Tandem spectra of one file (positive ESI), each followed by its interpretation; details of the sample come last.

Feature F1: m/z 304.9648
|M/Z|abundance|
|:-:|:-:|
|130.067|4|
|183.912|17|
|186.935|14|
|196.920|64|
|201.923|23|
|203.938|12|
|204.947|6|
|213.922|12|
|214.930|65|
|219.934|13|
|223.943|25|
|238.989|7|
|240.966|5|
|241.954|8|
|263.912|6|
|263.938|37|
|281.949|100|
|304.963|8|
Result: Likely inorganic or metal-containing ion. Retention time: 8.2 min.

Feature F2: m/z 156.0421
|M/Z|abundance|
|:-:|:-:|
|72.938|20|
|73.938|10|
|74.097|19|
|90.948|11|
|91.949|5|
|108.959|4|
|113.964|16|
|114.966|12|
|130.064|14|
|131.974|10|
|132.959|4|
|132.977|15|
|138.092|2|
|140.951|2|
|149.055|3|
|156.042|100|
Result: Unknown. Retention time: 8.3 min.

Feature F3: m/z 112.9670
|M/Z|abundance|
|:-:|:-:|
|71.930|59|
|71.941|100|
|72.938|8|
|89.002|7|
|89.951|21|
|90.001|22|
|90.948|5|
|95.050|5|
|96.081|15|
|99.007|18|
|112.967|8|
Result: Unassigned. Retention time: 8.3 min.

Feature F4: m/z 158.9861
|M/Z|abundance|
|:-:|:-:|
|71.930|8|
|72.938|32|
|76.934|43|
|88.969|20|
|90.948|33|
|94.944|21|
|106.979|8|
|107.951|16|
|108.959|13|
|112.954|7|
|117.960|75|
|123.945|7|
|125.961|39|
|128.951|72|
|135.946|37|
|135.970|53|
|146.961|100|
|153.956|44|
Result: Likely inorganic or metal-containing ion. Retention time: 8.4 min.

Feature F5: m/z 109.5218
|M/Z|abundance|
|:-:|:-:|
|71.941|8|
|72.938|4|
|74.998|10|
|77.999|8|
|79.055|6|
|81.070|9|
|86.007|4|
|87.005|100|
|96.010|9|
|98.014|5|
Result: Not annotated. Retention time: 8.4 min.

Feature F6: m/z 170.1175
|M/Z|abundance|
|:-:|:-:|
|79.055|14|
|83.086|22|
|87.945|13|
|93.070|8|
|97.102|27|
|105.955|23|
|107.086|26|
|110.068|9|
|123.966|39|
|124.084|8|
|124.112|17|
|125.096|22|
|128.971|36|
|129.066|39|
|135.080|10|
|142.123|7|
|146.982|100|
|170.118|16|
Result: Likely formula C9H15NO2 ([M+H]+, ion C9H16NO2+). Some main peaks are unassigned, so the spectrum may be mixed. Retention time: 8.6 min.

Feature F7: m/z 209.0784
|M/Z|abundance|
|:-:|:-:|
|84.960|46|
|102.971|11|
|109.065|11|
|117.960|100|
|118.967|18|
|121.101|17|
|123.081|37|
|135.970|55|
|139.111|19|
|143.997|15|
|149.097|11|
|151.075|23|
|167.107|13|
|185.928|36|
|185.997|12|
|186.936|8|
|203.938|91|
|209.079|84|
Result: Composition C9H14NaO4+; not identified further. This ion alone may not settle the call. Some main peaks are unassigned, so the spectrum may be mixed. Retention time: 8.6 min.

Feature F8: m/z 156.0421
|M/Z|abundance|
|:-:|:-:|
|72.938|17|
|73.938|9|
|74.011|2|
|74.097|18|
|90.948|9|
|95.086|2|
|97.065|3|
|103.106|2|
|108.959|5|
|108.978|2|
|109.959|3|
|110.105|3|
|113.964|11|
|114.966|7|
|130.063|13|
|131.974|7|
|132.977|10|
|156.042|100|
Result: Not annotated. Retention time: 9.1 min.

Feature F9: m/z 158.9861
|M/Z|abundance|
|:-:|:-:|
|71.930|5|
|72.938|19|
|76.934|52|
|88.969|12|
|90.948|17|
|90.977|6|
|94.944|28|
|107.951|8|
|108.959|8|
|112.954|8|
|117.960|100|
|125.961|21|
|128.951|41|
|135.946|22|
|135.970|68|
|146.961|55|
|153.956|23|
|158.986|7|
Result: Likely inorganic or metal-containing ion. Retention time: 9.2 min.

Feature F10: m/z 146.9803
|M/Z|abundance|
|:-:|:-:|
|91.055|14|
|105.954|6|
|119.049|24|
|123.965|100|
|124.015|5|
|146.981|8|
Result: Unknown. Retention time: 9.4 min.

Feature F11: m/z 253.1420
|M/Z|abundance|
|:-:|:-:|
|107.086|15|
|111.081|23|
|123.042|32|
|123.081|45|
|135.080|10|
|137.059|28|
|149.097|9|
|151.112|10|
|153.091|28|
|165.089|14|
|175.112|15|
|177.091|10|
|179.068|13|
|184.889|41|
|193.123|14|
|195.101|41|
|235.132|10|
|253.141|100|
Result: Neutral losses: H2O to 235.132, C2H4O2 to 193.123. Retention time: 9.6 min.

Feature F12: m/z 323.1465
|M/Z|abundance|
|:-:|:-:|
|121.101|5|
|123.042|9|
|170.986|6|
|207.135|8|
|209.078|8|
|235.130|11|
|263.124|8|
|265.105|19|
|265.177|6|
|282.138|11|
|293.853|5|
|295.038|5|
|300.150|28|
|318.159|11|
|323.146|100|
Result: Tentative composition C15H24NaO6+. This scan alone may not settle the call. Retention time: 10.0 min.

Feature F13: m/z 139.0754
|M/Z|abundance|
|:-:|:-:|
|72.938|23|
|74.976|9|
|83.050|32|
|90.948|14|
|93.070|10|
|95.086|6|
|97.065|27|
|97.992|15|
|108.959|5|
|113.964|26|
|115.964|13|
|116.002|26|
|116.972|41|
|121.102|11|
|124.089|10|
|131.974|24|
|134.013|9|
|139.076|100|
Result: Composition C8H11O2+; not identified further. Retention time: 10.1 min.

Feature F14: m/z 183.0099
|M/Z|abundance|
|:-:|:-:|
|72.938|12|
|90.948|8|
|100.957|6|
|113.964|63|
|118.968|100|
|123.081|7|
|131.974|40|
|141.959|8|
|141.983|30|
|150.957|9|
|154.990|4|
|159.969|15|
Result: Likely inorganic or metal-containing ion. Retention time: 10.3 min.

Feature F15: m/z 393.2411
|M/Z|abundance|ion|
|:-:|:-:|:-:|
|71.086|14|C5H11+|
|81.070|15|C6H9+|
|83.086|12|C6H11+|
|85.102|12|C6H13+|
|95.086|21|C7H11+|
|97.102|8|C7H13+|
|98.985|38|H4O4P+|
|109.102|12|C8H13+|
|123.117|6|C9H15+|
|155.010|100|C3H8O5P+|
|239.237|6|C16H31O+ (loss of C3H7O5P)|
Result: Composition C19H38O6P+; not identified further. Retention time: 10.4 min.

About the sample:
Acquired on: Q Exactive
Run details: run type: blank
Study: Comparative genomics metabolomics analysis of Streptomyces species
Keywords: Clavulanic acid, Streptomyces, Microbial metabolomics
